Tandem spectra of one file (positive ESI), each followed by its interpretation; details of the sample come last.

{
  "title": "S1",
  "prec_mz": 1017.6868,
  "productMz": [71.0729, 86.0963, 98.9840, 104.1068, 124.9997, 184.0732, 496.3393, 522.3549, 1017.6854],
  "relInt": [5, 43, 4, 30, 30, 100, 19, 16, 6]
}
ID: Fragments with one fitting formula: 104.1068 C5H14NO+, 86.0963 C5H12N+. Energy setting: 27.5.

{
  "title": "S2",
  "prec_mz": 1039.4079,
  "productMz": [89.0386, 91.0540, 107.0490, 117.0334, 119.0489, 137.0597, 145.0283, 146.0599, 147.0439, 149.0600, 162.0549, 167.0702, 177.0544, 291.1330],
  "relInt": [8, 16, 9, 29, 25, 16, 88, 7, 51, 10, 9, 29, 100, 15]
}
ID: Fragments with one fitting formula: 167.0702 C9H11O3+, 137.0597 C8H9O2+, 107.0490 C7H7O+, 91.0540 C7H7+, 89.0386 C7H5+. Energy setting: 27.5.

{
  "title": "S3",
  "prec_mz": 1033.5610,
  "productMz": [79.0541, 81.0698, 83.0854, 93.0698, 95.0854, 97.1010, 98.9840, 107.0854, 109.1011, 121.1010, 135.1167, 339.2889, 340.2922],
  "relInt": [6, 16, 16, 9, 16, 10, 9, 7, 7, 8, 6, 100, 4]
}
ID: Fragments with one fitting formula: 135.1167 C10H15+, 121.1010 C9H13+, 109.1011 C8H13+, 107.0854 C8H11+, 97.1010 C7H13+, 95.0854 C7H11+, 93.0698 C7H9+, 83.0854 C6H11+, 81.0698 C6H9+, 79.0541 C6H7+. Energy setting: 27.5.

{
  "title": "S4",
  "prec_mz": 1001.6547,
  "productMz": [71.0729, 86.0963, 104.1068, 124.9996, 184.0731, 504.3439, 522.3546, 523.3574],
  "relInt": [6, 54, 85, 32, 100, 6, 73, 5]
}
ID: Fragments with one fitting formula: 104.1068 C5H14NO+, 86.0963 C5H12N+. Energy setting: 27.5.

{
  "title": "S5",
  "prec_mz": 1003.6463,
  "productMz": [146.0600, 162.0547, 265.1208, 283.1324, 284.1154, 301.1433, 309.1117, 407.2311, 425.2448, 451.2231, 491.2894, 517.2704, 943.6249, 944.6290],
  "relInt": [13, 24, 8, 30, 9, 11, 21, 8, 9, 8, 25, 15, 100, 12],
  "assignment": ["C9H8NO+", "C9H8NO2+", "", "C18H19O3+", "", "C18H21O4+", "C19H17O4+", "C25H31N2O3+", "", "C26H31N2O5+", "C30H39N2O4+", "C31H37N2O5+", "C53H87N2O12+ loss of C2H4O2", ""]
}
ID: Best ion formula, uncertain: C55H91N2O14+. Energy setting: 27.5.
Structure candidates for C55H87NO14 [M+NH4]+, most likely first: Umirolimus, CCOCCOC1CCC(CC(C)C2CC(=O)C(C)C=C(C)C(O)C(OC)C(=O)C(C)CC(C)C=CC=CC=C(C)C(OC)CC3CCC(C)C(O)(O3)C(=O)C(=O)N3CCCCC3C(=O)O2)CC1OC, p=0.46; CCCOCCOC1CC2CCC(C)C(O)(O2)C(=O)C(=O)N2CCCCC2C(=O)OC(C(C)CC2CCC(O)C(OC)C2)CC(=O)C(C)C=C(C)C(O)C(OC)C(=O)C(C)CC(C)C=CC=CC=C1C, p=0.03; none of these, p=0.51

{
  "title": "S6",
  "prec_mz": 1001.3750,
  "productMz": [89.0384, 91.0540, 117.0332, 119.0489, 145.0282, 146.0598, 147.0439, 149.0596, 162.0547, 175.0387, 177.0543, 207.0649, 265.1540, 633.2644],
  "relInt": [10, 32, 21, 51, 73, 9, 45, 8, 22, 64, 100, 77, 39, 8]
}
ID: Fragments with one fitting formula: 91.0540 C7H7+, 89.0384 C7H5+. Energy setting: 27.5.

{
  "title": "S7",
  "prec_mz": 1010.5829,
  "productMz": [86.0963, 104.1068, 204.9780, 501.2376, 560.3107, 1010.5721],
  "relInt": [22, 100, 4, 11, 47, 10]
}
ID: Fragments with one fitting formula: 104.1068 C5H14NO+, 86.0963 C5H12N+. Energy setting: 27.5.

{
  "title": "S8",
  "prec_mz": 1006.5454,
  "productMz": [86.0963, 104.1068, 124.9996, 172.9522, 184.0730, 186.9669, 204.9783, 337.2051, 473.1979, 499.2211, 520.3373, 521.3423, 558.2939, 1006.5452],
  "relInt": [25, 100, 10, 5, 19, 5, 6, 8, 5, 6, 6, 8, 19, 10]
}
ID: Fragments with one fitting formula: 104.1068 C5H14NO+, 86.0963 C5H12N+. Energy setting: 27.5.

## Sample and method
Organism listed for the study: Zea mays
MS platform: Q Exactive
Study: Reference metabolome of Zea mays, several tissues, redundant spectra removed
